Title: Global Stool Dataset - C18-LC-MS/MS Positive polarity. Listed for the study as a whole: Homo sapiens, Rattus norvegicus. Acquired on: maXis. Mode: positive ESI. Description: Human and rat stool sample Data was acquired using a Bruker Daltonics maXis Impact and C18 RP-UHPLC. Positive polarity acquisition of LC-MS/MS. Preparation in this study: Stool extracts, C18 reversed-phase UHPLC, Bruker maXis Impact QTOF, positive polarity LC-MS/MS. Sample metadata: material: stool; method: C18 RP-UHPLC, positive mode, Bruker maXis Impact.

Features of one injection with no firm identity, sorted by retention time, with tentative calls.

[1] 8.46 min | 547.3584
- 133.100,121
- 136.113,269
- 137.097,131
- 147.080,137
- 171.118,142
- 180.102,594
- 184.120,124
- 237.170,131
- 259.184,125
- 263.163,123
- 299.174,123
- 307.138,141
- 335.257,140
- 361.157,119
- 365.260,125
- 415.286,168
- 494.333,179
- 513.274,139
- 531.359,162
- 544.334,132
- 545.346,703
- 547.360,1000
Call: Formula candidates: C27H51N2O9+ (score 0.10, explains 87%). Fragments with one fitting formula: 137.097 C9H13O+, 136.113 C9H14N+.

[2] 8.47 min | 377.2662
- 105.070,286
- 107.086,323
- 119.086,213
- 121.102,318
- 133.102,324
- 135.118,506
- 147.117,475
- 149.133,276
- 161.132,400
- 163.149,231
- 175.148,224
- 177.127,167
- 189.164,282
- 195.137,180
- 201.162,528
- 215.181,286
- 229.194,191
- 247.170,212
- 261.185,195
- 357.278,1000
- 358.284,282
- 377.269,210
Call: Best ion formula, uncertain: C23H37O4+. (p = 0.79).
Fragment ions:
105.070 C8H9+
107.086 C8H11+
119.086 C9H11+
121.102 C9H13+
133.102 C10H13+
135.118 C10H15+
147.117 C11H15+
149.133 C11H17+
161.132 C12H17+
163.149 C12H19+
175.148 C13H19+
177.127 C12H17O+
189.164 C14H21+
195.137 C12H19O2+
201.162 C15H21+
229.194 C17H25+
247.170 C16H23O2+
261.185 C17H25O2+
377.269 C23H37O4+ precursor

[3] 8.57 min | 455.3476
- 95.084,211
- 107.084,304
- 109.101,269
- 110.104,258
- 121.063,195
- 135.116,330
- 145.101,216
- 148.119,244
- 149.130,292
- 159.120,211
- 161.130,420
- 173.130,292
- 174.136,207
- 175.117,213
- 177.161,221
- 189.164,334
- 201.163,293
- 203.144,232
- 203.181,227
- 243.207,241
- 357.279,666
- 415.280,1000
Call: Best ion formula, uncertain: C30H47O3+. This scan alone may not settle the call. Much of the strong signal is not assigned to this ion.

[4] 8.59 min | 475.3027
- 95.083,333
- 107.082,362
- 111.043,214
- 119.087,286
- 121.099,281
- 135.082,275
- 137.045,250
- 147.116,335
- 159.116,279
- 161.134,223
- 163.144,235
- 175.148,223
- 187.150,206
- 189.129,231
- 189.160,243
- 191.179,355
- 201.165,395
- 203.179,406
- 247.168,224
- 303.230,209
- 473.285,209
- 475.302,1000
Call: Best ion formula, uncertain: C28H43O6+. This scan alone may not settle the call. (p = 0.79).
Fragment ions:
111.043 C6H7O2+
137.045 C4H9O5+
147.116 C11H15+
159.116 C12H15+
161.134 C12H17+
175.148 C13H19+
189.129 C13H17O+
191.179 C14H23+
201.165 C15H21+
203.179 C15H23+
247.168 C16H23O2+
303.230 C20H31O2+
475.302 C28H43O6+ precursor
Ranked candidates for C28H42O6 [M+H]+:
Ambruticin, CCC1OC(C(C)=CC(C)C=CC2C(C)C2C=CC2OC(CC(=O)O)CC(O)C2O)CC=C1C, p=33%
none of these, p=67%

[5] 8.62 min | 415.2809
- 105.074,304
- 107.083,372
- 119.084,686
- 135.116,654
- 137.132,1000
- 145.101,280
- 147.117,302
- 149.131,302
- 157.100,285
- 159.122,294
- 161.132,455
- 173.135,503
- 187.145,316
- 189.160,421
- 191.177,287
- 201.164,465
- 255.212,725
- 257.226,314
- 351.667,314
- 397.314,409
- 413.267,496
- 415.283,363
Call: Best ion formula, uncertain: C26H39O4+. This scan alone may not settle the call.

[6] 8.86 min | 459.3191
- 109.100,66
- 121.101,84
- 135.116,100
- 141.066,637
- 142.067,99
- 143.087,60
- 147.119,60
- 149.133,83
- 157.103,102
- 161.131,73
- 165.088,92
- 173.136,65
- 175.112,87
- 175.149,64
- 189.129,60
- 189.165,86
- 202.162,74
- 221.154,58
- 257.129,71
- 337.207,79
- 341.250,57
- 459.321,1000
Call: Best ion formula, uncertain: C27H43N2O4+. This scan alone may not settle the call. (p = 0.77).
Fragment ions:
109.100 C8H13+
121.101 C9H13+
135.116 C10H15+
141.066 C6H9N2O2+
149.133 C11H17+
161.131 C12H17+
165.088 C5H13N2O4+
175.112 C12H15O+
175.149 C13H19+
189.165 C14H21+
221.154 C14H21O2+
257.129 C15H17N2O2+
341.250 C23H33O2+
459.321 C27H43N2O4+ precursor

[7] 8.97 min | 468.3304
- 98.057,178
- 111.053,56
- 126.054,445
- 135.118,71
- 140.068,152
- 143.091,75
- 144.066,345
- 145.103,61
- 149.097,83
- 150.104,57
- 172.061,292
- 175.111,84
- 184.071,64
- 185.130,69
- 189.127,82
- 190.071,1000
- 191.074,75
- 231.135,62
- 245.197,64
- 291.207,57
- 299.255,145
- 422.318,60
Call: Best ion formula, uncertain: C26H46NO6+. (p = 0.55).
Fragment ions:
126.054 C6H8NO2+
135.118 C10H15+
144.066 C6H10NO3+
149.097 C10H13O+
172.061 C7H10NO4+
175.111 C12H15O+
189.127 C13H17O+
190.071 C7H12NO5+
299.255 C18H35O3+

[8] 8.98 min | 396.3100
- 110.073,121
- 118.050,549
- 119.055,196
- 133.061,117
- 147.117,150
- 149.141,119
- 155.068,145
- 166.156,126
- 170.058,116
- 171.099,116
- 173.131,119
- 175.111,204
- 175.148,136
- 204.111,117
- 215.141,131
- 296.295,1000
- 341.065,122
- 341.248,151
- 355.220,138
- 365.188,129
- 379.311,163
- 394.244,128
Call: Best ion formula, uncertain: C23H42NO4+.

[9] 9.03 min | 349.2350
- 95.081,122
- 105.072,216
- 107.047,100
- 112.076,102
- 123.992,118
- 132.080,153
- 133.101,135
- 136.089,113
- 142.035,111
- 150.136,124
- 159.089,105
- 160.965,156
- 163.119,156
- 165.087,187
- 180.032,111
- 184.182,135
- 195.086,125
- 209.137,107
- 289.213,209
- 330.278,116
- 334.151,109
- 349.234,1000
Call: Ion formula C21H33O4+; adduct and structure open. This scan alone may not settle the call. Much of the strong signal is not assigned to this ion.

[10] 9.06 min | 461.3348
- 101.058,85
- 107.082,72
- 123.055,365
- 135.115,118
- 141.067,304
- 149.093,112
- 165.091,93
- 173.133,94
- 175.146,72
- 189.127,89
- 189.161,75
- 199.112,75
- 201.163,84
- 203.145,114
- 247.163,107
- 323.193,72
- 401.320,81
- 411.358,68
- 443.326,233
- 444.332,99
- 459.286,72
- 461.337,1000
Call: Best ion formula, uncertain: C27H45N2O4+. This scan alone may not settle the call. (p = 0.72).
Fragment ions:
101.058 C5H9O2+
107.082 C3H11N2O2+
123.055 C6H7N2O+
135.115 C10H15+
141.067 C6H9N2O2+
149.093 C5H13N2O3+
165.091 C10H13O2+
173.133 C13H17+
175.146 C13H19+
189.127 C13H17O+
189.161 C9H21N2O2+
199.112 C14H15O+
201.163 C15H21+
247.163 C11H23N2O4+
443.326 C27H43N2O3+
461.337 C27H45N2O4+ precursor

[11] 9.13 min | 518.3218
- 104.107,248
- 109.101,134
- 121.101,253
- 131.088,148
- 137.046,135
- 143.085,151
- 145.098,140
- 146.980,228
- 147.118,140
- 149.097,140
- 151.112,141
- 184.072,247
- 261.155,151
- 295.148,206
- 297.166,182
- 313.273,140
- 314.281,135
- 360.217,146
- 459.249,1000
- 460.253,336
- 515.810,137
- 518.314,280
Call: Best ion formula, uncertain: C24H50NNaO7P+. (p = 0.53).
Fragment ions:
104.107 C5H14NO+
109.101 C8H13+
121.101 C9H13+
143.085 C11H11+
146.980 C2H5NaO4P+
147.118 C11H15+
149.097 C10H13O+
151.112 C10H15O+
313.273 C19H37O3+
360.217 C14H35NO7P+
459.249 C21H41NaO7P+

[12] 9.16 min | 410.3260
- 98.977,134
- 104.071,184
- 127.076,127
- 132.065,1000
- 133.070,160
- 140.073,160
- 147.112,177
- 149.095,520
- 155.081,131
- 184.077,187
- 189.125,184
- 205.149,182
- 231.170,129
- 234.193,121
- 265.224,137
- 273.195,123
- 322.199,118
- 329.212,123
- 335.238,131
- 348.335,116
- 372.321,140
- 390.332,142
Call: Best ion formula, uncertain: C24H44NO4+. Much of the strong signal is not assigned to this ion.

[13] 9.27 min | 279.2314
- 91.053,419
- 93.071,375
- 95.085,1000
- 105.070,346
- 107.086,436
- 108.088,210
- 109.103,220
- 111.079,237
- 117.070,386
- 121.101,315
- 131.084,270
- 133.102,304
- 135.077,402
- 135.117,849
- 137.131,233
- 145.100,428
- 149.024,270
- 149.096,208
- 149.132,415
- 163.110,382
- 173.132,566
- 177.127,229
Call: A weak lead: FA 18:3, C18H30O2, [M+H]+. (p = 0.50).
Fragment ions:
91.053 C7H7+
93.071 C7H9+
95.085 C7H11+
105.070 C8H9+
107.086 C8H11+
111.079 C7H11O+
117.070 C9H9+
121.101 C9H13+
131.084 C10H11+
133.102 C10H13+
135.117 C10H15+
137.131 C10H17+
145.100 C11H13+
149.096 C10H13O+
149.132 C11H17+
163.110 C11H15O+
177.127 C12H17O+

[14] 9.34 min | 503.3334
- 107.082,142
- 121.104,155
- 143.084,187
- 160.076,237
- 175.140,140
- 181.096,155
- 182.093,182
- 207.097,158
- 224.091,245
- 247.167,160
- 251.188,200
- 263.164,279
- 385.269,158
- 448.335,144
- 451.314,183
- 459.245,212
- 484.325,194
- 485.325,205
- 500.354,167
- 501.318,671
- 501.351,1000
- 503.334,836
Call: Best ion formula, uncertain: C28H48NaO6+. This scan alone may not settle the call.

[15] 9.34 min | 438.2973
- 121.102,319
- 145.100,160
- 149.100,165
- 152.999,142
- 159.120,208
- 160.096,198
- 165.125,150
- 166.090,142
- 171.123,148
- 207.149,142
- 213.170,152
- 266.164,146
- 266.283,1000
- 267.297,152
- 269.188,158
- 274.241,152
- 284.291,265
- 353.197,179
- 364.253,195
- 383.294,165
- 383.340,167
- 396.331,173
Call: Ion formula C21H45NO6P+; adduct and structure open. This scan alone may not settle the call.

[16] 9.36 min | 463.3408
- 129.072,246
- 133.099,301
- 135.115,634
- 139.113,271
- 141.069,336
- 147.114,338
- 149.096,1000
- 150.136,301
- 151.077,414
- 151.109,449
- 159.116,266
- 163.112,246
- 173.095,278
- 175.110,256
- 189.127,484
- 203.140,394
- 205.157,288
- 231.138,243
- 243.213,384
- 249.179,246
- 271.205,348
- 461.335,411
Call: Ion formula C28H47O5+; adduct and structure open. Much of the strong signal is not assigned to this ion.

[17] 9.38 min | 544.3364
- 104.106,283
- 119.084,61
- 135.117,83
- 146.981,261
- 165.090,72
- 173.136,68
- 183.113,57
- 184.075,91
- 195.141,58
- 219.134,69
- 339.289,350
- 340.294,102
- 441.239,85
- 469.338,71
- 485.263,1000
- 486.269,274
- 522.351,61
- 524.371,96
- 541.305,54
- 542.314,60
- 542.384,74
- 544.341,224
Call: Likely the lipid LPC 18:1 (C26H52NO7P, [M+Na]+). Another ion of the same compound would help confirm this. (p = 0.85).
Fragment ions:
104.106 C5H14NO+
135.117 C10H15+
146.981 C2H5NaO4P+
219.134 C12H20NaO2+
441.239 C21H39NaO6P+
469.338 C25H51NaO4P+
485.263 C23H43NaO7P+
544.341 C26H52NNaO7P+ precursor

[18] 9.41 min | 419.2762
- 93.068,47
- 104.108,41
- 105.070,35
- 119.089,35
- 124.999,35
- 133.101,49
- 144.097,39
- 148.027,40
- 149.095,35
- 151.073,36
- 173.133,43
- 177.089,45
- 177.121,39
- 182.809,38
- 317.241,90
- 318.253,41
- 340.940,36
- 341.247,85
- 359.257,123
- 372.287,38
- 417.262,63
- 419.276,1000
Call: Best ion formula, uncertain: C25H39O5+. This scan alone may not settle the call.

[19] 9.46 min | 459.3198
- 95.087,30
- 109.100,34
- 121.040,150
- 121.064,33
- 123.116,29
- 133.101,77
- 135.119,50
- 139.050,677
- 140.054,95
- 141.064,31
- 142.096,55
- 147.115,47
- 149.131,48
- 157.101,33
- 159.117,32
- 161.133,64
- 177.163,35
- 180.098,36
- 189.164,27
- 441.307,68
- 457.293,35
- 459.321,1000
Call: Best ion formula, uncertain: C27H43N2O4+. This scan alone may not settle the call. (p = 0.83).
Fragment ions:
95.087 C7H11+
109.100 C8H13+
121.040 C6H5N2O+
121.064 C8H9O+
123.116 C9H15+
133.101 C10H13+
139.050 C6H7N2O2+
141.064 C6H9N2O2+
157.101 C12H13+
159.117 C12H15+
161.133 C12H17+
177.163 C13H21+
189.164 C14H21+
441.307 C27H41N2O3+
459.321 C27H43N2O4+ precursor
Ranked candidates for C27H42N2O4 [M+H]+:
COCC12CCC(C)(O)CC1CCC1C3CCC(C(=O)Cn4cc(OC)cn4)C3(C)CCC12, p=11%
COCC1(O)CCC2(C)C(CCC3C2CCC2(C)C(C(=O)Cn4cc(OC)cn4)CCC32)C1, p=7%
none of these, p=82%

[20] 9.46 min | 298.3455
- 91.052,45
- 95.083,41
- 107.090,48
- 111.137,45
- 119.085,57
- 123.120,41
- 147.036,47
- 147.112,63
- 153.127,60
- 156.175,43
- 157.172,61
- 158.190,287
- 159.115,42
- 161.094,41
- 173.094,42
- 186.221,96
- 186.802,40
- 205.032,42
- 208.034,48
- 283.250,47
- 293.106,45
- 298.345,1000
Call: Best ion formula, uncertain: C20H44N+.

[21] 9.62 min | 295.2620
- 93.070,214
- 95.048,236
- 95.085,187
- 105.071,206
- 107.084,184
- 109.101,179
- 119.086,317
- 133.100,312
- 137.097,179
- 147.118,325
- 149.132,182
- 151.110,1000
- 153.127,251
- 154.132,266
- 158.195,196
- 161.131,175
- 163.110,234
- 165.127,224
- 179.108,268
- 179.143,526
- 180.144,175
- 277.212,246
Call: Best ion formula, uncertain: C19H35O2+. (p = 0.53).
Fragment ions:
93.070 C7H9+
95.048 C6H7O+
95.085 C7H11+
105.071 C8H9+
109.101 C8H13+
119.086 C9H11+
133.100 C10H13+
137.097 C9H13O+
147.118 C11H15+
149.132 C11H17+
151.110 C10H15O+
153.127 C10H17O+
161.131 C12H17+
165.127 C11H17O+
179.143 C12H19O+

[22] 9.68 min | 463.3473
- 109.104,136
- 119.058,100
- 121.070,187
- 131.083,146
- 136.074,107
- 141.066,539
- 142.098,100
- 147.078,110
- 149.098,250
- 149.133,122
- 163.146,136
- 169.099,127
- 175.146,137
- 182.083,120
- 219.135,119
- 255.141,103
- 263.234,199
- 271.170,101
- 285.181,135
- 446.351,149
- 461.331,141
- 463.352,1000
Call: Fragments with one fitting formula: 149.133 C11H17+.
